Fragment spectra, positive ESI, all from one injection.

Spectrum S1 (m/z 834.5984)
peak_list = [(184.074, 10000, "C5H15NO4P+"), (832.572, 2676)]
What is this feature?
Likely the lipid PC 40:6 (C48H84NO8P, [M+H]+). (p = 0.83). Observed at 115 s.

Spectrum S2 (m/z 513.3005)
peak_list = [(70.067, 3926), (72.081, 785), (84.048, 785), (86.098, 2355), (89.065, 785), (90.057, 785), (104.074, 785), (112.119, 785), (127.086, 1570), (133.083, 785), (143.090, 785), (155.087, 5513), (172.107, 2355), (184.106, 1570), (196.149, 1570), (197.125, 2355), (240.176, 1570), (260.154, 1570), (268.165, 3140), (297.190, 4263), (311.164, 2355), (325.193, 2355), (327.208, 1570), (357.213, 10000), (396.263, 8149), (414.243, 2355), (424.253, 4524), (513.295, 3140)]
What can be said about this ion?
By mass alone: 86.098 C5H12N+, 72.081 C4H10N+, 70.067 C4H8N+. Possible markers: 86.098 (leucine or isoleucine immonium), 70.067 (proline immonium). Observed at 116 s.

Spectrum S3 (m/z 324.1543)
peak_list = [(41.041, 373), (59.055, 373), (83.063, 1895), (84.048, 3047), (87.045, 559, "C4H7O2+"), (91.058, 373), (98.101, 373), (101.078, 559), (109.044, 373), (110.060, 1189, "C6H8NO+"), (114.096, 373), (116.074, 373), (117.090, 373), (119.048, 931), (136.076, 10000, "C8H10NO+"), (137.060, 373), (144.065, 6270, "C6H10NO3+"), (147.047, 1615), (161.090, 3022), (179.081, 559), (180.137, 2214), (181.102, 373), (186.081, 373), (196.100, 931, "C10H14NO3+"), (202.096, 373), (246.128, 559), (247.105, 931), (306.148, 559, "C15H20N3O4+ (loss of H2O)")]
Identity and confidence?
Ion formula probably C15H22N3O5+. This spectrum alone may not be enough to confirm it. (p = 0.70). Observed at 116 s.
Ranked candidates for C15H21N3O5 [M+H]+: Ala-Ser-Phe, CC(N)C(=O)NC(CO)C(=O)NC(Cc1ccccc1)C(=O)O, p=9%; Ala-Phe-Ser, CC(N)C(=O)NC(Cc1ccccc1)C(=O)NC(CO)C(=O)O, p=3%; something else, p=88%

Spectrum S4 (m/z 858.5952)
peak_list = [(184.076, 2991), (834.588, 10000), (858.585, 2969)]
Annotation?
Ion formula probably C50H85NO8P+. Some main peaks are unassigned, so the spectrum may be mixed. Observed at 115 s.

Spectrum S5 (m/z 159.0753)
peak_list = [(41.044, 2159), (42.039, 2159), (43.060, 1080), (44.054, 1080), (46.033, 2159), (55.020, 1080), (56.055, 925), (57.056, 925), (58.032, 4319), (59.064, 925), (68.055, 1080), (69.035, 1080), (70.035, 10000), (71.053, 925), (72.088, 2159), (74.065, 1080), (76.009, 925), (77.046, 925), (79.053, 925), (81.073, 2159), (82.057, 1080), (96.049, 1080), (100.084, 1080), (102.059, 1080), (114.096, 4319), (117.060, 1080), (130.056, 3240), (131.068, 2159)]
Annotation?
Not annotated. Observed at 117 s.

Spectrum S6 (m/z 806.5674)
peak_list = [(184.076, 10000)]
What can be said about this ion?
Likely formula C46H80NO8P ([M+H]+, ion C46H81NO8P+). Class: Glycerophospholipids. (p = 0.86). Observed at 117 s.

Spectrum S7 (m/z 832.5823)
peak_list = [(184.074, 10000, "C5H15NO4P+"), (794.573, 2069, "C45H81NO8P+ (loss of C3H2)")]
What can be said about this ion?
Likely the lipid PC 40:7 (C48H82NO8P, [M+H]+). (p = 0.87). Observed at 115 s.

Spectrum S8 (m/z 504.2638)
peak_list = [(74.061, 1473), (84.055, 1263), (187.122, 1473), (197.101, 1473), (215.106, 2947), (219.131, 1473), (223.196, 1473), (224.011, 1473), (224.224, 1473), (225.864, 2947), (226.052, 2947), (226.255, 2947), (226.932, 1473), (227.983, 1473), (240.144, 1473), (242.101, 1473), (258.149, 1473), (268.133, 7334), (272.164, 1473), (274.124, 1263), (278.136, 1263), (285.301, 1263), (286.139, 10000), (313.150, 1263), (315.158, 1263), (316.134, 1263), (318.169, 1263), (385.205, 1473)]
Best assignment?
By mass alone: 74.061 C3H8NO+. Observed at 116 s.

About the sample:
Sample origin: Haliotis discus hannai
Mass spectrometer: ABI Sciex 5600 TripleTOF
This injection: treatment: 31 °C acute heat for 3 hours; material: hepatopancreas; acclimation: 30 °C for 62 days; method: positive ion mode, HILIC; chromatography: HILIC; Acquity UPLC BEH Amide (100 x 2.1mm, 1.7µm); heat exposure: group H exposure to 31°C for 3hours
Title: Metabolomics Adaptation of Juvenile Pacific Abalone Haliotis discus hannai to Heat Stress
